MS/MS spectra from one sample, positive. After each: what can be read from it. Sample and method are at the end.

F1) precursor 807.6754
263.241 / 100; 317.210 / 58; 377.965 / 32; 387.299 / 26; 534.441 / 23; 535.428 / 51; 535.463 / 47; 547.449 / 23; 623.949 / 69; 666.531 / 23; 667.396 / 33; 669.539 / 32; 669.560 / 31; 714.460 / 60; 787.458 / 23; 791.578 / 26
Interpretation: Tentative composition C55H87N2O2+. Another ion of the same compound would help confirm this. Some main peaks are unassigned, so the spectrum may be mixed. Observed at 479 s. Energy setting: 20.

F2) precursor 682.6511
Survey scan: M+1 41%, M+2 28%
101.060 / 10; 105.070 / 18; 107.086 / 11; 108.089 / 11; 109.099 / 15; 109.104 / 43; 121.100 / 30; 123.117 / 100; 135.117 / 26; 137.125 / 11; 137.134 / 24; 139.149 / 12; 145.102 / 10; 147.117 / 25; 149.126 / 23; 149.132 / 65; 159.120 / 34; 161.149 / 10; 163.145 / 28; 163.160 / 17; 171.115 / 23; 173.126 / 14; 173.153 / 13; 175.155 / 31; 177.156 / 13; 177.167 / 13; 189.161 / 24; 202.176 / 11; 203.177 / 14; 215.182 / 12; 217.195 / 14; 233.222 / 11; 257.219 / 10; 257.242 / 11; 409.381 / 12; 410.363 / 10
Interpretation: Tentative composition C46H84NO2+. This scan alone may not settle the call. Some main peaks are unassigned, so the spectrum may be mixed. Observed at 494 s. Energy setting: 20.

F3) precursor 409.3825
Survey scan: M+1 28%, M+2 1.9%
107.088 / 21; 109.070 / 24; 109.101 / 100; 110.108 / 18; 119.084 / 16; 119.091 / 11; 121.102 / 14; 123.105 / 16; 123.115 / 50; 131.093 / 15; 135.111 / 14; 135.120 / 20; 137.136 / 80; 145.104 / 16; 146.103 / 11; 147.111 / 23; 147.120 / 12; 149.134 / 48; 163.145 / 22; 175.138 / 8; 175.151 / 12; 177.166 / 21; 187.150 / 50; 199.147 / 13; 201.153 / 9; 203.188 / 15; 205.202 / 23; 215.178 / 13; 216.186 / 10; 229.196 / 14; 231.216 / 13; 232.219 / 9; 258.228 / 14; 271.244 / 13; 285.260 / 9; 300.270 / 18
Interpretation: Tentative composition C30H49+. Some main peaks are unassigned, so the spectrum may be mixed. Observed at 448 s. Energy setting: 20.

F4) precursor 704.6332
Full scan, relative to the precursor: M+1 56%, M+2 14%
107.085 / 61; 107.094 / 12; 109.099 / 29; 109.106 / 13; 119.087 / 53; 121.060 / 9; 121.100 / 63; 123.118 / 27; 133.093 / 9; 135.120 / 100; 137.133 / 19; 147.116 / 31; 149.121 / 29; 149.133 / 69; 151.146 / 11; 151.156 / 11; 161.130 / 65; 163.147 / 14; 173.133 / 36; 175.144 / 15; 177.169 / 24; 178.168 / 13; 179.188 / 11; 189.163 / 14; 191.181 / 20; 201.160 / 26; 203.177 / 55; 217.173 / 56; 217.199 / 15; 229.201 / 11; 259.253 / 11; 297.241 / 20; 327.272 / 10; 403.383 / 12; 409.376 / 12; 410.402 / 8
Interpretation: Tentative composition C48H82NO2+. Some main peaks are unassigned, so the spectrum may be mixed. Observed at 455 s. Energy setting: 20.

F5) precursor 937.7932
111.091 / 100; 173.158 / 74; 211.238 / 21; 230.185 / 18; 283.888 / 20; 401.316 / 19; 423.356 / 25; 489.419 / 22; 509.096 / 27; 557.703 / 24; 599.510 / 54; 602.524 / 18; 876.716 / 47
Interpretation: The ion is C59H105N2O6+. Another ion of the same compound would help confirm this. Observed at 486 s. Energy setting: 20.

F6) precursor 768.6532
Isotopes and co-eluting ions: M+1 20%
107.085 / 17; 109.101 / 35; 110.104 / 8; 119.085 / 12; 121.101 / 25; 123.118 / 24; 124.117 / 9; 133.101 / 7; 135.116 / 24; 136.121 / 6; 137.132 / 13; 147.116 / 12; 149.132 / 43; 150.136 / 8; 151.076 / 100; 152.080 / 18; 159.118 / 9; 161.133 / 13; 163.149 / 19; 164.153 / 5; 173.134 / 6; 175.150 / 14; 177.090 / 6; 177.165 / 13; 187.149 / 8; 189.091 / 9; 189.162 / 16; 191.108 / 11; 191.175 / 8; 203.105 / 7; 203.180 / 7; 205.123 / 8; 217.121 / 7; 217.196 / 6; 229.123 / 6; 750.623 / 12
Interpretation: Tentative composition C53H84NO2+. The selected precursor is its M+2 isotope peak. Observed at 477 s. Energy setting: 20.

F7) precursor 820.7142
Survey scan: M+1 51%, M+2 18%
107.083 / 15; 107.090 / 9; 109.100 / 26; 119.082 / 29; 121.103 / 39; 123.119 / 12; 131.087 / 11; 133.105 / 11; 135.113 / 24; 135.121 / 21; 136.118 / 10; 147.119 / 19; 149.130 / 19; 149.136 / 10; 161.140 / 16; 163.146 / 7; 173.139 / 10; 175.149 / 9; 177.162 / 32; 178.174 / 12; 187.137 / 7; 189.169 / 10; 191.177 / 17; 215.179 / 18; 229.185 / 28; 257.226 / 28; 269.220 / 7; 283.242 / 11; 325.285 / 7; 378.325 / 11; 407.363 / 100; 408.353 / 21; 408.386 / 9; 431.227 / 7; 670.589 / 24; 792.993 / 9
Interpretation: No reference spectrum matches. No confident formula. Small ions: 173.139 C7H17N4O+, 161.140 C6H17N4O+, 131.087 C10H11+. Observed at 461 s. Energy setting: 20.

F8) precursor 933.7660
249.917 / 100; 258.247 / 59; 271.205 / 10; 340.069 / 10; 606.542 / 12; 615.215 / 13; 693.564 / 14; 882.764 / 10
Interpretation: The ion is C59H101N2O6+. Another ion of the same compound would help confirm this. Some main peaks are unassigned, so the spectrum may be mixed. Observed at 451 s. Energy setting: 20.

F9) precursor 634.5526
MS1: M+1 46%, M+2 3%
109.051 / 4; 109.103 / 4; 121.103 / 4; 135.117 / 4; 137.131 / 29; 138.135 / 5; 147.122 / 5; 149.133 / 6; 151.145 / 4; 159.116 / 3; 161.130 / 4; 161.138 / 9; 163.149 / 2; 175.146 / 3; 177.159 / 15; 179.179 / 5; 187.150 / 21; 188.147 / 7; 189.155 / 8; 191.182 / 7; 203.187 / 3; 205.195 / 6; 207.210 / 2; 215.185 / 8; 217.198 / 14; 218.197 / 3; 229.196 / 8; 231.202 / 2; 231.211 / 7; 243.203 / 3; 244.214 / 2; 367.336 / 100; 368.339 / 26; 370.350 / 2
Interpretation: Tentative composition C43H72NO2+. This scan alone may not settle the call. Observed at 455 s. Energy setting: 20.
Assigned peaks: 149.133: C11H17+; 179.179: C13H23+; 187.150: C14H19+; 205.195: C15H25+; 229.196: C17H25+; 231.211: C17H27+; 367.336: C27H43+

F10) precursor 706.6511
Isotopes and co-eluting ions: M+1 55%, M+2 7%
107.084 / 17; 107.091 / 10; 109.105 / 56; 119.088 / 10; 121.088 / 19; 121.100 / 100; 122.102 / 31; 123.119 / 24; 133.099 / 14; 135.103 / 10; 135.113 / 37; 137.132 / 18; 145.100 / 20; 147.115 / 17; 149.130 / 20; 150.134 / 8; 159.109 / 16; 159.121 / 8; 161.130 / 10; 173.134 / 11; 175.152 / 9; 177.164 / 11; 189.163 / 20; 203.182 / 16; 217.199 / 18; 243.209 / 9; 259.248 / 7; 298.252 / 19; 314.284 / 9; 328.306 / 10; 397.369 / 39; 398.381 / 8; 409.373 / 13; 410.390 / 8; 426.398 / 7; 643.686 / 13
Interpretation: The ion is C48H84NO2+. Some main peaks are unassigned, so the spectrum may be mixed. Observed at 473 s. Energy setting: 20.

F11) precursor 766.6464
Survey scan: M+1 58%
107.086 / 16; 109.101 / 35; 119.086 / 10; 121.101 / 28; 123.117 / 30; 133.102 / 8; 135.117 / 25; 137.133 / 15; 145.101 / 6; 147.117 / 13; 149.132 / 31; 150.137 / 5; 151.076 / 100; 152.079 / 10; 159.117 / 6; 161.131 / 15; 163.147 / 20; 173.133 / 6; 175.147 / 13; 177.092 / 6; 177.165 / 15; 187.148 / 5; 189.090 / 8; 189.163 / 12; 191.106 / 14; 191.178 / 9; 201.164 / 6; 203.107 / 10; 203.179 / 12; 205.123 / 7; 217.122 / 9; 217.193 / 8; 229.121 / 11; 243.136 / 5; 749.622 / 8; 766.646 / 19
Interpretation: C53H84NO2+; most likely C53H80O2 as [M+NH4]+. No structure assigned. Observed at 476 s. Energy setting: 20.
Assigned peaks: 107.086: C8H11+; 109.101: C8H13+; 119.086: C9H11+; 133.102: C10H13+; 137.133: C10H17+; 145.101: C11H13+; 147.117: C11H15+; 149.132: C11H17+; 151.076: C9H11O2+; 159.117: C12H15+; 173.133: C13H17+; 177.092: C11H13O2+; 177.165: C13H21+; 187.148: C14H19+; 191.106: C12H15O2+; 201.164: C15H21+; 203.107: C13H15O2+; 203.179: C15H23+; 205.123: C13H17O2+; 217.122: C14H17O2+; 749.622: C53H81O2+ (NH3 lost); 766.646: C53H84NO2+ precursor
Chance of each structure for C53H80O2 [M+NH4]+: Plastoquinone, CC(C)=CCCC(C)=CCCC(C)=CCCC(C)=CCCC(C)=CCCC(C)=CCCC(C)=CCCC(C)=CCCC(C)=CCC1=CC(=O)C(C)=C(C)C1=O 46%; CC(C)=CCCC(C)=CCCC(C)=CCCC(C)=CCCC(C)=CCCC=C(C)CCC(C)=CCCC(C)=CCCC(C)=CCC1=CC(=O)C(C)=C(C)C1=O 4%; not listed 50%

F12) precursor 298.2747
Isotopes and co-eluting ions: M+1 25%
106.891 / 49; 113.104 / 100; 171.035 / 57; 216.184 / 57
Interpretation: Tentative composition C18H36NO2+. Some main peaks are unassigned, so the spectrum may be mixed. Observed at 440 s. Energy setting: 20.

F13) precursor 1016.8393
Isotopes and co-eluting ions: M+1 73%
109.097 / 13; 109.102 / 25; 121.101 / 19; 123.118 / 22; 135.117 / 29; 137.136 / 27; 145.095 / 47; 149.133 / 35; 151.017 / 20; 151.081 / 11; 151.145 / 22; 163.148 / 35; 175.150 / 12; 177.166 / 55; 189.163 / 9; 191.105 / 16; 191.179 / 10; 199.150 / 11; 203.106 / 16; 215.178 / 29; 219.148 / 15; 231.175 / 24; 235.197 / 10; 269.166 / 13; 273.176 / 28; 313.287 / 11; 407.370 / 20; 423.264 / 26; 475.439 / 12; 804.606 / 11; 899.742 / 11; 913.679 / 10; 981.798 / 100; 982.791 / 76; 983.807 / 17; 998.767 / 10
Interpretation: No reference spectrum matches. No confident formula. Small ions: 149.133 C11H17+, 109.102 C8H13+. Observed at 488 s. Energy setting: 20.

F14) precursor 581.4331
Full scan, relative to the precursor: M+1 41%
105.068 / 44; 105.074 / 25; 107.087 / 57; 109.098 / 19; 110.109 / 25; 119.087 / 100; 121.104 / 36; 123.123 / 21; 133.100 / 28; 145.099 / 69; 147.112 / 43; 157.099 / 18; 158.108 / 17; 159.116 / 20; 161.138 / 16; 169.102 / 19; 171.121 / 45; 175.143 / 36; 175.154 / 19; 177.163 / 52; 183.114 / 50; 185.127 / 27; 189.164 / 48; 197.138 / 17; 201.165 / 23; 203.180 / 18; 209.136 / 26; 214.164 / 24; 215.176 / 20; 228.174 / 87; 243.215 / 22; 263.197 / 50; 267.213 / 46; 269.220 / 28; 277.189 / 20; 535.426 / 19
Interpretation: Tentative composition C41H57O2+. Some main peaks are unassigned, so the spectrum may be mixed. Observed at 462 s. Energy setting: 20.

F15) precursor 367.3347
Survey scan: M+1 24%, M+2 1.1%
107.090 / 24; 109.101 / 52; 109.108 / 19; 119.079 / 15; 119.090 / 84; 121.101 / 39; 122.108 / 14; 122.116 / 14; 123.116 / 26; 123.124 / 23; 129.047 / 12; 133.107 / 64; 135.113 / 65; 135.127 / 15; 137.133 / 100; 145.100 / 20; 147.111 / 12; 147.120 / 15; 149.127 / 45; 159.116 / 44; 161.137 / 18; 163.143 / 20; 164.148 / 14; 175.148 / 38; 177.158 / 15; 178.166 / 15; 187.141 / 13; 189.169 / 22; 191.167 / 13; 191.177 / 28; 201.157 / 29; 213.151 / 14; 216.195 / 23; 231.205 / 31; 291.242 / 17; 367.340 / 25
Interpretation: Tentative composition C27H43+. Some main peaks are unassigned, so the spectrum may be mixed. Observed at 454 s. Energy setting: 20.

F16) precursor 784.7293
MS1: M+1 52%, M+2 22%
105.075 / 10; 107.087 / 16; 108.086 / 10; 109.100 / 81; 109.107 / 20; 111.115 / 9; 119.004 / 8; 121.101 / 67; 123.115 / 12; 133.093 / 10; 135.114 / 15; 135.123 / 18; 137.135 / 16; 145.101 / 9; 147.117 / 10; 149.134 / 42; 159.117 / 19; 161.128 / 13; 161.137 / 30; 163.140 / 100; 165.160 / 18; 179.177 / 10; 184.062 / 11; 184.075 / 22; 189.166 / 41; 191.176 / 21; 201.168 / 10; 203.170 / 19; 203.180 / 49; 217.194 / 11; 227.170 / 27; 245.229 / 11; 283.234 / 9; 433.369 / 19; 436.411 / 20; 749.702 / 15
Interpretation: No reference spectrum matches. No confident formula. Small ions: 159.117 C12H15+, 149.134 C11H17+, 147.117 C11H15+, 145.101 C11H13+, 107.087 C8H11+. Observed at 453 s. Energy setting: 20.

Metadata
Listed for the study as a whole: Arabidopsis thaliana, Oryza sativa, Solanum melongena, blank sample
MS platform: Waters XEVO-G2QTOF
Study: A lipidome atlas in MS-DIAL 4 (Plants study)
